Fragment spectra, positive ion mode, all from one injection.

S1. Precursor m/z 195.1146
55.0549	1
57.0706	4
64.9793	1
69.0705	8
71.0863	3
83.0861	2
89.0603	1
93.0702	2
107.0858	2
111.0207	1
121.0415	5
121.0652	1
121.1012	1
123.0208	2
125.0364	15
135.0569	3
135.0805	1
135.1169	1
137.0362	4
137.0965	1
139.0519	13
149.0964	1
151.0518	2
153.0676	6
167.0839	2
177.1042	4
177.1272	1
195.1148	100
[M+H]+ of C8H19O3P; a weak lead is Octylphosphonic acid, CCCCCCCCP(=O)(O)O or something close to it. Likely class: Organic phosphonic acids and derivatives. Confidence 0.51. Observed at 6.4 min.
Chance of each structure for C8H19O3P [M+H]+: Octylphosphonic acid, CCCCCCCCP(=O)(O)O: 0.28 | other: 0.72
Annotated peaks: m/z 55.0549 C4H7+ (C4H13O3P lost) | m/z 57.0706 C4H9+ (C4H11O3P lost) | m/z 69.0705 C5H9+ (C3H11O3P lost) | m/z 71.0863 C5H11+ (C3H9O3P lost) | m/z 83.0861 C6H11+ (C2H9O3P lost) | m/z 93.0702 C7H9+ (CH11O3P lost) | m/z 107.0858 C8H11+ (H9O3P lost) | m/z 111.0207 C2H8O3P+ (C6H12 lost) | m/z 123.0208 C3H8O3P+ (C5H12 lost) | m/z 125.0364 C3H10O3P+ (C5H10 lost) | m/z 137.0362 C4H10O3P+ (C4H10 lost) | m/z 139.0519 C4H12O3P+ (C4H8 lost) | m/z 151.0518 C5H12O3P+ (C3H8 lost) | m/z 153.0676 C5H14O3P+ (C3H6 lost) | m/z 167.0839 C6H16O3P+ (C2H4 lost) | m/z 195.1148 C8H20O3P+ (precursor)

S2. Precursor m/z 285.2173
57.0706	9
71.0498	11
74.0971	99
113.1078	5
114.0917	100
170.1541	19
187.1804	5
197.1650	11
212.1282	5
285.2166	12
Ion formula probably C15H29N2O3+. A better scan would help confirm this. Confidence 0.77. Observed at 6.8 min.
Annotated peaks: m/z 57.0706 C4H9+ | m/z 71.0498 C4H7O+ | m/z 74.0971 C4H12N+ | m/z 113.1078 C6H13N2+ (C9H16O3 lost) | m/z 114.0917 C6H12NO+ (C9H17NO2 lost) | m/z 170.1541 C10H20NO+ (C5H9NO2 lost) | m/z 187.1804 C10H23N2O+ (C5H6O2 lost) | m/z 197.1650 C11H21N2O+ (C4H8O2 lost) | m/z 212.1282 C11H18NO3+ (C4H11N lost) | m/z 285.2166 C15H29N2O3+ (precursor)

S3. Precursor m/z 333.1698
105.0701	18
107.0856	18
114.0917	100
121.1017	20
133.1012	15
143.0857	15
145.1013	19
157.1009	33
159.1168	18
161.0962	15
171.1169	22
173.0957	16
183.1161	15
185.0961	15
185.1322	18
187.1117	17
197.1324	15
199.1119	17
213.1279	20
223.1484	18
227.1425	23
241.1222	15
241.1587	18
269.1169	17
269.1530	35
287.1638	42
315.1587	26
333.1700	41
Likely formula C19H24O5 ([M+H]+, ion C19H25O5+). Confidence 0.76. Observed at 6.1 min.
Annotated peaks: m/z 105.0701 C8H9+ | m/z 107.0856 C8H11+ | m/z 121.1017 C9H13+ | m/z 133.1012 C10H13+ | m/z 143.0857 C11H11+ (C8H14O5 lost) | m/z 145.1013 C11H13+ (C8H12O5 lost) | m/z 157.1009 C12H13+ (C7H12O5 lost) | m/z 159.1168 C12H15+ (C7H10O5 lost) | m/z 161.0962 C11H13O+ (C8H12O4 lost) | m/z 171.1169 C13H15+ (C6H10O5 lost) | m/z 185.0961 C13H13O+ (C6H12O4 lost) | m/z 185.1322 C14H17+ (C5H8O5 lost) | m/z 187.1117 C13H15O+ (C6H10O4 lost) | m/z 197.1324 C15H17+ (C4H8O5 lost) | m/z 199.1119 C14H15O+ (C5H10O4 lost) | m/z 213.1279 C15H17O+ (C4H8O4 lost) | m/z 223.1484 C17H19+ (C2H6O5 lost) | m/z 241.1222 C16H17O2+ (C3H8O3 lost) | m/z 241.1587 C17H21O+ (C2H4O4 lost) | m/z 333.1700 C19H25O5+ (precursor)

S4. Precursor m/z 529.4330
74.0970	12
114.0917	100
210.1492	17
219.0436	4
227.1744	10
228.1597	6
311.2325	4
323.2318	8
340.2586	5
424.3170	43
Low-mass fragments fit 114.0917 C6H12NO+, 74.0970 C4H12N+. No formula scored well. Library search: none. Observed at 6.2 min.

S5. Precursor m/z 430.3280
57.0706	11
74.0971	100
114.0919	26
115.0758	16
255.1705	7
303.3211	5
Candidate ion formulas, none certain: C22H44N3O5+ (score 0.77, explains 70%). Top candidate: [M+H]+ of C22H43N3O5. If C22H44N3O5+: peaks explained: 255.1705 C13H23N2O3+, 115.0758 C6H11O2+, 114.0919 C6H12NO+, 74.0971 C4H12N+, 57.0706 C4H9+. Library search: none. Observed at 6.9 min.

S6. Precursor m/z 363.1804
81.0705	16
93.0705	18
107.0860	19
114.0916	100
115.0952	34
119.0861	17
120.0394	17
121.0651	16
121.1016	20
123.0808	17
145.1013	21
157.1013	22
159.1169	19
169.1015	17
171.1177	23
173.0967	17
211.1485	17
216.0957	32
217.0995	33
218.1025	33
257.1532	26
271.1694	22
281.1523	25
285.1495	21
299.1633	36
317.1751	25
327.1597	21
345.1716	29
Ion formula C20H27O6+; adduct and structure open. Confidence 0.98. Observed at 6.2 min.
Chance of each structure for C20H26O6 [M+H]+: Nodosin, C=C1C(=O)C23CC1CC(O)C2C12COC(O)C1C(C)(C)CCC2OC3=O: 0.17 | other: 0.83
Annotated peaks: m/z 81.0705 C6H9+ | m/z 93.0705 C7H9+ | m/z 107.0860 C8H11+ | m/z 119.0861 C9H11+ | m/z 121.0651 C8H9O+ | m/z 121.1016 C9H13+ | m/z 123.0808 C8H11O+ | m/z 145.1013 C11H13+ | m/z 157.1013 C12H13+ | m/z 159.1169 C12H15+ | m/z 169.1015 C13H13+ (C7H14O6 lost) | m/z 171.1177 C13H15+ (C7H12O6 lost) | m/z 173.0967 C12H13O+ (C8H14O5 lost) | m/z 211.1485 C16H19+ (C4H8O6 lost) | m/z 271.1694 C18H23O2+ (C2H4O4 lost) | m/z 285.1495 C18H21O3+ (C2H6O3 lost) | m/z 317.1751 C19H25O4+ (CH2O2 lost) | m/z 327.1597 C20H23O4+ (2 H2O lost) | m/z 345.1716 C20H25O5+ (H2O lost)

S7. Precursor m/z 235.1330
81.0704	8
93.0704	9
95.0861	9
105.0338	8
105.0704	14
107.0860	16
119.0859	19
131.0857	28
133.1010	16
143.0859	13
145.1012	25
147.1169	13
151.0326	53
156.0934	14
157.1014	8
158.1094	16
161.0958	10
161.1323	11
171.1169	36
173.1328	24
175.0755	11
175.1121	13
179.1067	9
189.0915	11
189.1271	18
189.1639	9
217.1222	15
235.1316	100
Precursor loses H2O to 217.1222, CH2O2 to 189.1271, C2H4O2 to 175.1121, CH2O2 + H2O to 171.1169. Low-mass fragments fit 173.1328 C13H17+, 157.1014 C12H13+, 147.1169 C11H15+, 145.1012 C11H13+, 143.0859 C11H11+, 131.0857 C10H11+, 119.0859 C9H11+, 107.0860 C8H11+, 105.0704 C8H9+, 95.0861 C7H11+, 93.0704 C7H9+, 81.0704 C6H9+. No formula scored well. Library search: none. Observed at 6.9 min.

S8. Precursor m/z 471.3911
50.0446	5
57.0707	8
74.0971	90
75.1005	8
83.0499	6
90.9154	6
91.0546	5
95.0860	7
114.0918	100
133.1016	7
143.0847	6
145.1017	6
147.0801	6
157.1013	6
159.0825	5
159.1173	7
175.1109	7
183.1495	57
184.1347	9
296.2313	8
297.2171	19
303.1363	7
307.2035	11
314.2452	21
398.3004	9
Low-mass fragments fit 159.1173 C12H15+, 157.1013 C12H13+, 145.1017 C11H13+, 133.1016 C10H13+, 114.0918 C6H12NO+, 95.0860 C7H11+, 91.0546 C7H7+, 74.0971 C4H12N+. Candidate ion formulas, none certain: C25H51N4O4+ (score 0.25, explains 58%). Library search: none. Observed at 6.9 min.

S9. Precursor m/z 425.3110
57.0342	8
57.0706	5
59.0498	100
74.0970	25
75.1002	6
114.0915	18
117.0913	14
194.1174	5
[M+H]+ of C21H44O8; probably PPG (7), CC(O)COC(C)COC(C)COC(C)COC(C)COC(C)COC(C)CO or a near isomer. Confidence 0.87. Observed at 6.3 min.
Chance of each structure for C21H44O8 [M+H]+: PPG (7), CC(O)COC(C)COC(C)COC(C)COC(C)COC(C)COC(C)CO: 0.47 | other: 0.53
Annotated peaks: m/z 57.0342 C3H5O+ | m/z 57.0706 C4H9+ | m/z 59.0498 C3H7O+ | m/z 117.0913 C6H13O2+

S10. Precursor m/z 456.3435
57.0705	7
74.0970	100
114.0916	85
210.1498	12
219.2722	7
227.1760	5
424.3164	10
Likely formula C24H45N3O5 ([M+H]+, ion C24H46N3O5+). Confidence 0.71. Observed at 6.2 min.
Annotated peaks: m/z 57.0705 C4H9+ | m/z 74.0970 C4H12N+ | m/z 114.0916 C6H12NO+ | m/z 210.1498 C12H20NO2+ | m/z 227.1760 C12H23N2O2+

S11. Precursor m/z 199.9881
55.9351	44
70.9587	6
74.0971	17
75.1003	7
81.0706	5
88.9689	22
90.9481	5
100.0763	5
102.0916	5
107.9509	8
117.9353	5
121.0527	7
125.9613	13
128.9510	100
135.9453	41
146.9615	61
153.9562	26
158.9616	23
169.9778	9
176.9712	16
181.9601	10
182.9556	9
Reads as inorganic or metal-containing ion. Confidence 0.80. Observed at 7.0 min.

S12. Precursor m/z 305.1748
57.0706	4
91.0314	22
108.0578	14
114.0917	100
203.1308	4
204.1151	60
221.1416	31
Ion formula C18H25O4+; adduct and structure open. Another ion of the same compound would help confirm this. Much of the strong signal is not assigned to this ion. Observed at 6.3 min.

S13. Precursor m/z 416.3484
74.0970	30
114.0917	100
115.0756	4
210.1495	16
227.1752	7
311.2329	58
Low-mass fragments fit 114.0917 C6H12NO+, 74.0970 C4H12N+. No formula scored well. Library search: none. Observed at 6.1 min.

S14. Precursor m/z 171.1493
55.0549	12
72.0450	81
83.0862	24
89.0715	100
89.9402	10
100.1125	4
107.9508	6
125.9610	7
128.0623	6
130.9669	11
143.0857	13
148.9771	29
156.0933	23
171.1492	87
[M+H]+ of C9H18N2O; best candidate, uncertain: 3-Cyclohexyl-1,1-dimethylurea, CN(C)C(=O)NC1CCCCC1. Confidence 0.55. Observed at 6.6 min.
Chance of each structure for C9H18N2O [M+H]+: 3-Cyclohexyl-1,1-dimethylurea, CN(C)C(=O)NC1CCCCC1: 0.55 | other: 0.45
Annotated peaks: m/z 55.0549 C4H7+ (C5H12N2O lost) | m/z 72.0450 C3H6NO+ (C6H13N lost) | m/z 83.0862 C6H11+ (C3H8N2O lost) | m/z 89.0715 C3H9N2O+ (C6H10 lost) | m/z 100.1125 C6H14N+ (C3H5NO lost) | m/z 171.1492 C9H19N2O+ (precursor)

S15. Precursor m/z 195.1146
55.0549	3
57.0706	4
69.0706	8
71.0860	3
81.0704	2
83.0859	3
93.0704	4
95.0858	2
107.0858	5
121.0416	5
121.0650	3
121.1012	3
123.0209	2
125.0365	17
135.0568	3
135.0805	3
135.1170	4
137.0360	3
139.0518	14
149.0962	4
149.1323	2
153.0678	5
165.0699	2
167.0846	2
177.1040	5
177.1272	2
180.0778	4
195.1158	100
[M+H]+ of C8H19O3P; a weak lead is Octylphosphonic acid, CCCCCCCCP(=O)(O)O or something close to it. Confidence 0.50. Observed at 6.5 min.
Chance of each structure for C8H19O3P [M+H]+: Octylphosphonic acid, CCCCCCCCP(=O)(O)O: 0.27 | other: 0.73
Annotated peaks: m/z 55.0549 C4H7+ (C4H13O3P lost) | m/z 57.0706 C4H9+ (C4H11O3P lost) | m/z 69.0706 C5H9+ (C3H11O3P lost) | m/z 71.0860 C5H11+ (C3H9O3P lost) | m/z 81.0704 C6H9+ (C2H11O3P lost) | m/z 83.0859 C6H11+ (C2H9O3P lost) | m/z 93.0704 C7H9+ (CH11O3P lost) | m/z 95.0858 C7H11+ (CH9O3P lost) | m/z 107.0858 C8H11+ (H9O3P lost) | m/z 123.0209 C3H8O3P+ (C5H12 lost) | m/z 125.0365 C3H10O3P+ (C5H10 lost) | m/z 137.0360 C4H10O3P+ (C4H10 lost) | m/z 139.0518 C4H12O3P+ (C4H8 lost) | m/z 153.0678 C5H14O3P+ (C3H6 lost) | m/z 167.0846 C6H16O3P+ (C2H4 lost) | m/z 195.1158 C8H20O3P+ (precursor)

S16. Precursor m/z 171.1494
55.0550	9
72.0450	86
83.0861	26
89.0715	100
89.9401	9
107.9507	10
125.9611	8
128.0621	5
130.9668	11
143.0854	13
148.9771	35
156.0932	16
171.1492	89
[M+H]+ of C9H18N2O; best candidate, uncertain: 3-Cyclohexyl-1,1-dimethylurea, CN(C)C(=O)NC1CCCCC1. Confidence 0.55. Observed at 7.0 min.
Chance of each structure for C9H18N2O [M+H]+: 3-Cyclohexyl-1,1-dimethylurea, CN(C)C(=O)NC1CCCCC1: 0.55 | other: 0.45
Annotated peaks: m/z 55.0550 C4H7+ (C5H12N2O lost) | m/z 72.0450 C3H6NO+ (C6H13N lost) | m/z 83.0861 C6H11+ (C3H8N2O lost) | m/z 89.0715 C3H9N2O+ (C6H10 lost) | m/z 171.1492 C9H19N2O+ (precursor)

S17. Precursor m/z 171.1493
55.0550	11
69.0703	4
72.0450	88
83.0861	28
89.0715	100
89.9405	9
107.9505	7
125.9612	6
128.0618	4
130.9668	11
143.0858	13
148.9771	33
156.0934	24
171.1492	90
[M+H]+ of C9H18N2O; best candidate, uncertain: 3-Cyclohexyl-1,1-dimethylurea, CN(C)C(=O)NC1CCCCC1. Confidence 0.55. Observed at 6.5 min.
Chance of each structure for C9H18N2O [M+H]+: 3-Cyclohexyl-1,1-dimethylurea, CN(C)C(=O)NC1CCCCC1: 0.55 | other: 0.45
Annotated peaks: m/z 55.0550 C4H7+ (C5H12N2O lost) | m/z 69.0703 C5H9+ (C4H10N2O lost) | m/z 72.0450 C3H6NO+ (C6H13N lost) | m/z 83.0861 C6H11+ (C3H8N2O lost) | m/z 89.0715 C3H9N2O+ (C6H10 lost) | m/z 171.1492 C9H19N2O+ (precursor)

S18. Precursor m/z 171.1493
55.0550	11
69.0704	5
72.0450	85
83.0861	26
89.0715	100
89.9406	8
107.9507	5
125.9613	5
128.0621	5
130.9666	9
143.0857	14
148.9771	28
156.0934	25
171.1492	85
[M+H]+ of C9H18N2O; best candidate, uncertain: 3-Cyclohexyl-1,1-dimethylurea, CN(C)C(=O)NC1CCCCC1. Confidence 0.55. Observed at 6.8 min.
Chance of each structure for C9H18N2O [M+H]+: 3-Cyclohexyl-1,1-dimethylurea, CN(C)C(=O)NC1CCCCC1: 0.55 | other: 0.45
Annotated peaks: m/z 55.0550 C4H7+ (C5H12N2O lost) | m/z 69.0704 C5H9+ (C4H10N2O lost) | m/z 72.0450 C3H6NO+ (C6H13N lost) | m/z 83.0861 C6H11+ (C3H8N2O lost) | m/z 89.0715 C3H9N2O+ (C6H10 lost) | m/z 171.1492 C9H19N2O+ (precursor)

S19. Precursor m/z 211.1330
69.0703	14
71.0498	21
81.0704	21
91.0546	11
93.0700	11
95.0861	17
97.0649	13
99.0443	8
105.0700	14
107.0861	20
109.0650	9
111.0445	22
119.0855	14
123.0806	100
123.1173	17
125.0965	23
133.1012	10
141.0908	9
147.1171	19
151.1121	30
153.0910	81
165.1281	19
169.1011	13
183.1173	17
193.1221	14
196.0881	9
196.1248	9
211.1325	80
Likely formula C12H18O3 ([M+H]+, ion C12H19O3+). Confidence 0.73. Observed at 6.3 min.
Annotated peaks: m/z 69.0703 C5H9+ (C7H10O3 lost) | m/z 71.0498 C4H7O+ (C8H12O2 lost) | m/z 81.0704 C6H9+ (C6H10O3 lost) | m/z 91.0546 C7H7+ (C5H12O3 lost) | m/z 93.0700 C7H9+ (C5H10O3 lost) | m/z 95.0861 C7H11+ (C5H8O3 lost) | m/z 97.0649 C6H9O+ (C6H10O2 lost) | m/z 99.0443 C5H7O2+ (C7H12O lost) | m/z 105.0700 C8H9+ (C4H10O3 lost) | m/z 107.0861 C8H11+ (C4H8O3 lost) | m/z 109.0650 C7H9O+ (C5H10O2 lost) | m/z 111.0445 C6H7O2+ (C6H12O lost) | m/z 119.0855 C9H11+ (C3H8O3 lost) | m/z 123.0806 C8H11O+ (C4H8O2 lost) | m/z 123.1173 C9H15+ (C3H4O3 lost) | m/z 125.0965 C8H13O+ (C4H6O2 lost) | m/z 133.1012 C10H13+ (C2H6O3 lost) | m/z 141.0908 C8H13O2+ (C4H6O lost) | m/z 147.1171 C11H15+ (CH2O2 + H2O lost) | m/z 151.1121 C10H15O+ (C2H4O2 lost) | m/z 153.0910 C9H13O2+ (C3H6O lost) | m/z 165.1281 C11H17O+ (CH2O2 lost) | m/z 193.1221 C12H17O2+ (H2O lost) | m/z 211.1325 C12H19O3+ (precursor)

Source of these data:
Source given for the study: environmental samples
Acquired on: Q Exactive HF
Preparation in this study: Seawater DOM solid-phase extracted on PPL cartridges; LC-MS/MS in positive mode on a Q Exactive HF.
Extract: PPL solid-phase extraction
Material: seawater dissolved organic matter
Setting: incubation experiment E1
Method: LC-MS/MS positive mode, Q Exactive HF
Dataset: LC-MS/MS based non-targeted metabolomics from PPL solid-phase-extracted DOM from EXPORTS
Tags: DOM, LC-MS/MS
Accession: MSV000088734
